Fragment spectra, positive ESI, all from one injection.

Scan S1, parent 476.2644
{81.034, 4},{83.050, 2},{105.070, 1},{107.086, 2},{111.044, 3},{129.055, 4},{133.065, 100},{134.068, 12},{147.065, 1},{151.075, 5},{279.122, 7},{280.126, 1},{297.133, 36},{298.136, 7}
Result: Ion formula probably C26H38NO7+. (p = 0.52). Retention time: 4.6 min.
Assigned peaks: 151.075: C9H11O2+; 133.065: C9H9O+

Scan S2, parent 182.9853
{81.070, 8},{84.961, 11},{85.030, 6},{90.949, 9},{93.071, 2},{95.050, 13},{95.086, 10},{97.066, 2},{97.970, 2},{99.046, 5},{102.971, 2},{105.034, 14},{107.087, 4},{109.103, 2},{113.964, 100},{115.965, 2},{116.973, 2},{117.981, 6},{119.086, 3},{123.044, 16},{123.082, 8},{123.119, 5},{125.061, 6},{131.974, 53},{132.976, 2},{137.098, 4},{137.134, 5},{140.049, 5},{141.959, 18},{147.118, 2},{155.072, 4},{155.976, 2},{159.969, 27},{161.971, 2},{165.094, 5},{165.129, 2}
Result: Reads as inorganic or metal-containing ion. (p = 0.80). Retention time: 4.6 min.

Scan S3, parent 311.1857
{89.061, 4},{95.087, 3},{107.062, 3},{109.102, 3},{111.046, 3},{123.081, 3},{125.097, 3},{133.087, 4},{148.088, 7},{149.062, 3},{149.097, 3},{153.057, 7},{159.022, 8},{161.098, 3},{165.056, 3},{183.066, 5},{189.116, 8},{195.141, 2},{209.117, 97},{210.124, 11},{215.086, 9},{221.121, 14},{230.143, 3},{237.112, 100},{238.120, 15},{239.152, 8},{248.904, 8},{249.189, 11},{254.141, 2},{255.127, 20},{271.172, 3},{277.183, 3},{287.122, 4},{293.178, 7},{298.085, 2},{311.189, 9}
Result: Ion formula probably C17H27O5+. (p = 0.58). Retention time: 4.7 min.
Assigned peaks: 311.189: C17H27O5+ (precursor); 237.112: C13H17O4+ loss of C4H10O; 209.117: C12H17O3+; 183.066: C9H11O4+

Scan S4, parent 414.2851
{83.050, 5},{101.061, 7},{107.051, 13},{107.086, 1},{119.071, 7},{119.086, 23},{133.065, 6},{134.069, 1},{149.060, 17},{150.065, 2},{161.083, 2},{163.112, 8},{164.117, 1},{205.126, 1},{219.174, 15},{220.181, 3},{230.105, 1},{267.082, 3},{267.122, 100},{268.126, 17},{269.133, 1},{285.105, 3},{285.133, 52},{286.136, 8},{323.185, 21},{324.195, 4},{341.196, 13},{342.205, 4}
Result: The ion is C22H40NO6+. Some main peaks are unassigned, so the spectrum may be mixed. Retention time: 4.7 min.

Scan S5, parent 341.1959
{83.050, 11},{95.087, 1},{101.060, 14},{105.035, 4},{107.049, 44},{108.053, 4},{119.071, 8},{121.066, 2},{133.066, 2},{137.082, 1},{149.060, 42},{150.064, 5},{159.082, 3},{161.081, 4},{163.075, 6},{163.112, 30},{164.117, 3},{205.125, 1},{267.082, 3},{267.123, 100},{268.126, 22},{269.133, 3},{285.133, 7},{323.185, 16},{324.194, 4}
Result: Likely formula C18H28O6 ([M+H]+, ion C18H29O6+). Class: Benzene and substituted derivatives. (p = 0.98). Retention time: 4.7 min.
Ranked candidates for C18H28O6 [M+H]+: CC(C)(C)c1cc(CCC(=O)OCC(CO)(CO)CO)ccc1O (in silico) 21%; other 79%
Assigned peaks: 163.112: C11H15O+; 163.075: C10H11O2+; 161.081: C7H13O4+; 149.060: C9H9O2+; 119.071: C5H11O3+; 107.049: C7H7O+; 101.060: C5H9O2+; 83.050: C5H7O+

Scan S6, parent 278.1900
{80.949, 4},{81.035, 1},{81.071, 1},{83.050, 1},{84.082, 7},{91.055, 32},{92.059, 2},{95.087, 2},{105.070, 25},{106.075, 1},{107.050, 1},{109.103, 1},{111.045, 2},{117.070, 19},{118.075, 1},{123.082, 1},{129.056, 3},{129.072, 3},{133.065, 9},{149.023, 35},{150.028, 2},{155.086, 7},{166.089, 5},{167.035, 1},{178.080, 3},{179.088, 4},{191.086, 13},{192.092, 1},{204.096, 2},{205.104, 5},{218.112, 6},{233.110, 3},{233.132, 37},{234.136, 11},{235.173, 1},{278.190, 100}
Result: The ion is C20H24N+. Retention time: 4.7 min.

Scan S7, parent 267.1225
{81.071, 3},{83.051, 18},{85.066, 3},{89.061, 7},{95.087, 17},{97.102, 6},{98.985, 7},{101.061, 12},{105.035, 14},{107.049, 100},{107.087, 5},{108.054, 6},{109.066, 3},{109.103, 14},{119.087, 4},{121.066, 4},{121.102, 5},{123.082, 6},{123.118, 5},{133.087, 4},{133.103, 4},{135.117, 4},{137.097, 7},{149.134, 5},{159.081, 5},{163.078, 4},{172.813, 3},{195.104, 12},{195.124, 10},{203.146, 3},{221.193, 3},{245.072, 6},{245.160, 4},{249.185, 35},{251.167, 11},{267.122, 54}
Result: Ion formula probably C14H19O5+. This scan alone may not settle the call. Retention time: 4.7 min.

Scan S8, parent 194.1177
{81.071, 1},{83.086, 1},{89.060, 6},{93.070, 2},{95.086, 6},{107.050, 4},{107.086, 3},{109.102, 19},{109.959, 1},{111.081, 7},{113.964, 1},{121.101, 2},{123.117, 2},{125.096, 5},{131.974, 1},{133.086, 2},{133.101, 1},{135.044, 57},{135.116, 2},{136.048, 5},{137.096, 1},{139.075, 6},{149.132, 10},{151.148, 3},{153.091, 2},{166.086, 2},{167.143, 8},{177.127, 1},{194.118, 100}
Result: Likely formula C11H16NO2 ([M]+, ion C11H16NO2+). (p = 0.77). Retention time: 4.7 min.
Ranked candidates for C11H16NO2 [M]+: (4-carboxyphenyl)methyl-trimethylazanium, C[N+](C)(C)Cc1ccc(C(=O)O)cc1 46%; other 54%
Assigned peaks: 194.118: C11H16NO2+ (precursor); 139.075: C8H11O2+ loss of C3H5N; 135.044: C8H7O2+ loss of C3H9N; 125.096: C8H13O+ loss of C3H3NO; 121.101: C9H13+ loss of C2H3NO2; 111.081: C7H11O+ loss of C4H5NO; 109.102: C8H13+ loss of C3H3NO2; 107.086: C8H11+ loss of C3H5NO2; 107.050: C7H7O+ loss of C4H9NO; 95.086: C7H11+ loss of C4H5NO2; 93.070: C7H9+

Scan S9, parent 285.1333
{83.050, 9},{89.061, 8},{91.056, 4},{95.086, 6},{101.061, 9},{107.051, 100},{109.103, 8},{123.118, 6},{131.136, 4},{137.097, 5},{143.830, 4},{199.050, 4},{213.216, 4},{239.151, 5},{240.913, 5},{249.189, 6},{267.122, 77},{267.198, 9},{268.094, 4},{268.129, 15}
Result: Ion formula probably C14H21O6+. Another ion of the same compound would help confirm this. Some main peaks are unassigned, so the spectrum may be mixed. Retention time: 4.7 min.

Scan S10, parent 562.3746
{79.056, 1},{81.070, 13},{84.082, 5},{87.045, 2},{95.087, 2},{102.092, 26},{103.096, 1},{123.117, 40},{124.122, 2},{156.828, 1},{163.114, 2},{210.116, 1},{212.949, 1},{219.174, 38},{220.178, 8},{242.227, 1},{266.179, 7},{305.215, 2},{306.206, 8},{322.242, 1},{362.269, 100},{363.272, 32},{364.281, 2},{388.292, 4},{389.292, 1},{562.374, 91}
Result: Ion formula probably C32H52NO7+. (p = 0.61). Retention time: 4.7 min.
Ranked candidates for C32H51NO7 [M+H]+: CC(C)(C)c1cc(CCC(=O)OCCN2C(C)(C)CC(OC(=O)CCC(=O)O)CC2(C)C)cc(C(C)(C)C)c1O (in silico) 19%; other 81%
Assigned peaks: 562.374: C32H52NO7+ (precursor); 219.174: C15H23O+; 102.092: C5H12NO+; 81.070: C6H9+

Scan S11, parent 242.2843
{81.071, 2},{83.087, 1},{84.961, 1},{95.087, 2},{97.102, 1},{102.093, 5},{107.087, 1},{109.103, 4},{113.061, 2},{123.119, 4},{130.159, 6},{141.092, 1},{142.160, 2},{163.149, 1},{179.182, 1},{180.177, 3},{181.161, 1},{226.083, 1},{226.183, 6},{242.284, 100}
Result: Ion formula probably C16H36N+. Retention time: 4.7 min.

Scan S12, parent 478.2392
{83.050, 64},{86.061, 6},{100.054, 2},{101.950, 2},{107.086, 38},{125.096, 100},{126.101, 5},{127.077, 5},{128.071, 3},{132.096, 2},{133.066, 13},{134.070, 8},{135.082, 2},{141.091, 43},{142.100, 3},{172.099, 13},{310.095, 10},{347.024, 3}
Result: Low-mass fragments fit 141.091 C8H13O2+, 125.096 C8H13O+, 107.086 C8H11+, 83.050 C5H7O+. Retention time: 4.7 min.

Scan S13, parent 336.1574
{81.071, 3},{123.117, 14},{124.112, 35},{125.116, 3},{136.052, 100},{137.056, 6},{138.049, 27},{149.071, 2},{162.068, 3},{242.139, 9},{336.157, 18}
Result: Ion formula probably C15H27ClNO5+. (p = 0.50). Retention time: 4.7 min.
Ranked candidates for C15H26ClNO5 [M+H]+: CC1(C)CC(OC(=O)CCC(=O)O)CC(C)(C)N1OCCCl (in silico) 15%; other 85%
Assigned peaks: 336.157: C15H27ClNO5+ (precursor); 242.139: C12H20NO4+ loss of C3H7ClO; 136.052: C5H11ClNO+; 124.112: C8H14N+

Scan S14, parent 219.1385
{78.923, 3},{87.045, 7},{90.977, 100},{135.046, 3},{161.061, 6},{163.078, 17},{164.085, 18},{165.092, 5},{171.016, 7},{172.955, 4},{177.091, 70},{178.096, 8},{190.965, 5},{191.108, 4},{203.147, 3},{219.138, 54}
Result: Ion formula probably C14H19O2+. This spectrum alone may not be enough to confirm it. Retention time: 4.8 min.

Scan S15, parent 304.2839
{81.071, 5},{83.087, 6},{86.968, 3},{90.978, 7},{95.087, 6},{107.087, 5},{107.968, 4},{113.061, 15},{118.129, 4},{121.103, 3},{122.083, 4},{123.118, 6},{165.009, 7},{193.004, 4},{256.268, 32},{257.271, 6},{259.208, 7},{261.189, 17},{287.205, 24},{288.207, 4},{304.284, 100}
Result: The ion is C17H38NO3+. This scan alone may not settle the call. Retention time: 4.8 min.

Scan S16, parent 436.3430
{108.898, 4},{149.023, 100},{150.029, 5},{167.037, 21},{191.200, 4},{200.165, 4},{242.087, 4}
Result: Likely formula C26H42O4 ([M+NH4]+, ion C26H46NO4+). (p = 0.83). Retention time: 4.8 min.
Ranked candidates for C26H42O4 [M+NH4]+: Dinonyl phthalate, CCCCCCCCCOC(=O)c1ccccc1C(=O)OCCCCCCCCC 10%; dinonan-2-yl benzene-1,3-dicarboxylate, CCCCCCCC(C)OC(=O)c1cccc(C(=O)OC(C)CCCCCCC)c1 3%; Di(2,6-dimethyl-4-heptyl) phthalate, CC(C)CC(CC(C)C)OC(=O)c1ccccc1C(=O)OC(CC(C)C)CC(C)C 3%; other 84%
Assigned peaks: 149.023: C8H5O3+

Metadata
Listed for the study as a whole: Homo sapiens, environmental samples
Instrument: Orbitrap (Q-Exactive)
Preparation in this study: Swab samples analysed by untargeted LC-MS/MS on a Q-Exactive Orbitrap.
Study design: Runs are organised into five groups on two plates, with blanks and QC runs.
Sample metadata: material: swab
